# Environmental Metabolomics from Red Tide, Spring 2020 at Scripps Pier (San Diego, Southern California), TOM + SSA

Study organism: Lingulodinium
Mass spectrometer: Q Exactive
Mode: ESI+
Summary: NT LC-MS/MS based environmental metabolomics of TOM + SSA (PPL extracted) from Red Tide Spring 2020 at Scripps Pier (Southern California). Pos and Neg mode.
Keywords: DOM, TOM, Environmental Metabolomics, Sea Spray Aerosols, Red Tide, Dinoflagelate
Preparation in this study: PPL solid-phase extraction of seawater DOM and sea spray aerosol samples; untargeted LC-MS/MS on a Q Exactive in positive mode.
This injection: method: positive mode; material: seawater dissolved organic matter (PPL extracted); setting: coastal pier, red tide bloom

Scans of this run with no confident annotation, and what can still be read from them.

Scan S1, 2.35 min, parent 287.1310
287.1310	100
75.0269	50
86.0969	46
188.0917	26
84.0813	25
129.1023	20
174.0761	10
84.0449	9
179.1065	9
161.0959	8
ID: Fragments with one fitting formula: 129.1023 C6H13N2O+, 86.0969 C5H12N+, 84.0813 C5H10N+, 84.0449 C4H6NO+. Possible markers: 86.0969 (leucine or isoleucine immonium), 84.0813 (lysine or pipecolate immonium), 84.0449 (glutamate or glutamine fragment). No formula scored well. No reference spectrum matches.

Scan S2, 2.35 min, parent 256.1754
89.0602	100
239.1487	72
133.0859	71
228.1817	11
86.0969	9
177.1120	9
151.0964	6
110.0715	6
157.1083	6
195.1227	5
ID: Best ion formula, uncertain: C10H26NO6+. (p = 0.68).
Peak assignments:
  239.1487 = C10H23O6+ (loss of NH3)
  195.1227 = C8H19O5+ (loss of C2H7NO)
  177.1120 = C8H17O4+ (loss of C2H9NO2)
  151.0964 = C6H15O4+
  133.0859 = C6H13O3+
  89.0602 = C4H9O2+
  86.0969 = C5H12N+

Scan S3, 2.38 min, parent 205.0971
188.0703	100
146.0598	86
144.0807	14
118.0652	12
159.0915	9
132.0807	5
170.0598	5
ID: Likely Tryptophan, NC(Cc1c[nH]c2ccccc12)C(=O)O (C11H12N2O2, [M+H]+). Likely class: Indoles and derivatives. (p = 0.84).
Candidates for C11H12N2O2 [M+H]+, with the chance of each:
  Tryptophan, NC(Cc1c[nH]c2ccccc12)C(=O)O: 0.84
  none of these: 0.16
Peak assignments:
  188.0703 = C11H10NO2+ (loss of NH3)
  170.0598 = C11H8NO+ (loss of H2O + NH3)
  159.0915 = C10H11N2+ tryptophan immonium
  146.0598 = C9H8NO+ (loss of C2H5NO)
  144.0807 = C10H10N+ (loss of CH3NO2)
  132.0807 = C9H10N+ (loss of C2H3NO2)
  118.0652 = C8H8N+ (loss of C3H5NO2)

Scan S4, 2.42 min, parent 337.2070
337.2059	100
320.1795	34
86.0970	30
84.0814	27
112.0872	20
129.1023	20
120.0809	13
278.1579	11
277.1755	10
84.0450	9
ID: Best ion formula, uncertain: C16H26N5O3+. What was isolated is the M+1 isotope of that ion. (p = 0.60)

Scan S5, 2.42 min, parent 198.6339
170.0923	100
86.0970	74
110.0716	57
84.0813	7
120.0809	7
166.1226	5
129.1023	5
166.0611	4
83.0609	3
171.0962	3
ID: No formula scored well. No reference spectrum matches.

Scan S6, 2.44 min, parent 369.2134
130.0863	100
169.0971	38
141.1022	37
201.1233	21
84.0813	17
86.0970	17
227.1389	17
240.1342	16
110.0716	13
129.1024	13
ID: Likely formula C17H28N4O5 ([M+H]+, ion C17H29N4O5+). (p = 0.81).
Peak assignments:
  240.1342 = C11H18N3O3+
  227.1389 = C11H19N2O3+
  201.1233 = C9H17N2O3+
  169.0971 = C8H13N2O2+
  141.1022 = C7H13N2O+
  130.0863 = C6H12NO2+
  129.1024 = C6H13N2O+
  110.0716 = C5H8N3+
  86.0970 = C5H12N+
  84.0813 = C5H10N+

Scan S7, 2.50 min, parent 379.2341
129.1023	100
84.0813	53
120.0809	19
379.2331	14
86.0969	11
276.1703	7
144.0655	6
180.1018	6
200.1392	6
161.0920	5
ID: Likely formula C19H30N4O4 ([M+H]+, ion C19H31N4O4+). Likely class: Carboxylic acids and derivatives. (p = 0.87).
Peak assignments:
  379.2331 = C19H31N4O4+ (precursor)
  276.1703 = C15H22N3O2+
  200.1392 = C9H18N3O2+
  180.1018 = C10H14NO2+
  161.0920 = C6H13N2O3+
  144.0655 = C6H10NO3+
  129.1023 = C6H13N2O+
  86.0969 = C5H12N+
  84.0813 = C5H10N+

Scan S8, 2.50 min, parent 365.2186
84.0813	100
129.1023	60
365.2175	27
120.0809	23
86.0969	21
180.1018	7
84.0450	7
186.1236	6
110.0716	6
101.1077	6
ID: [M+H]+ of C18H28N4O4; a weak lead is Lys-Ala-Phe, CC(NC(=O)C(N)CCCCN)C(=O)NC(Cc1ccccc1)C(=O)O or something close to it. (p = 0.52).
Candidates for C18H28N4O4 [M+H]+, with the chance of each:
  Lys-Ala-Phe, CC(NC(=O)C(N)CCCCN)C(=O)NC(Cc1ccccc1)C(=O)O: 0.36
  none of these: 0.64
Peak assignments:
  365.2175 = C18H29N4O4+ (precursor)
  186.1236 = C8H16N3O2+
  180.1018 = C10H14NO2+
  129.1023 = C6H13N2O+
  110.0716 = C5H8N3+
  101.1077 = C5H13N2+
  86.0969 = C5H12N+
  84.0813 = C5H10N+
  84.0450 = C4H6NO+
